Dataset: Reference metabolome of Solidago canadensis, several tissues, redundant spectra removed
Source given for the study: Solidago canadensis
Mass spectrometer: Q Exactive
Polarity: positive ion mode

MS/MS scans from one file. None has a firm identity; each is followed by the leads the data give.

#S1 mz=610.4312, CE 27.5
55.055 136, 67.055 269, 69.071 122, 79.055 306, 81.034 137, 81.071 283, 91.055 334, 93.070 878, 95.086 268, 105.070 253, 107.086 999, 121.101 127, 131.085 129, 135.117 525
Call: C34H60NO8+; most likely C34H56O8 as [M+NH4]+. No structure assigned.
Peaks:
- 135.117 C10H15+
- 131.085 C10H11+
- 121.101 C9H13+
- 107.086 C8H11+
- 105.070 C8H9+
- 95.086 C7H11+
- 93.070 C7H9+
- 91.055 C7H7+
- 81.071 C6H9+
- 81.034 C5H5O+
- 79.055 C6H7+
- 69.071 C5H9+
- 67.055 C5H7+
- 55.055 C4H7+

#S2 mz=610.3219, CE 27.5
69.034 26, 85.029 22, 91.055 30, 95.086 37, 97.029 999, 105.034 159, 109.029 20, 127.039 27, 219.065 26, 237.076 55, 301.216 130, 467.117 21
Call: Tentative composition C31H48NO11+.
Peaks:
- 301.216 C20H29O2+
- 237.076 C12H13O5+
- 105.034 C7H5O+
- 97.029 C5H5O2+

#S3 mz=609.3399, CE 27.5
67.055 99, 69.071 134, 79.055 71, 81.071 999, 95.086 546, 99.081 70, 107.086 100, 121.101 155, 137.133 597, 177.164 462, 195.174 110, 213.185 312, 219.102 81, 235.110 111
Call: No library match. Ranked ion formulas (unconfirmed): C29H54O11P+ (score 0.26, explains 89%); C34H50NaO8+ (score 0.12, explains 89%). Fragments with one fitting formula: 137.133 C10H17+, 121.101 C9H13+, 107.086 C8H11+, 99.081 C6H11O+, 95.086 C7H11+, 81.071 C6H9+, 79.055 C6H7+.
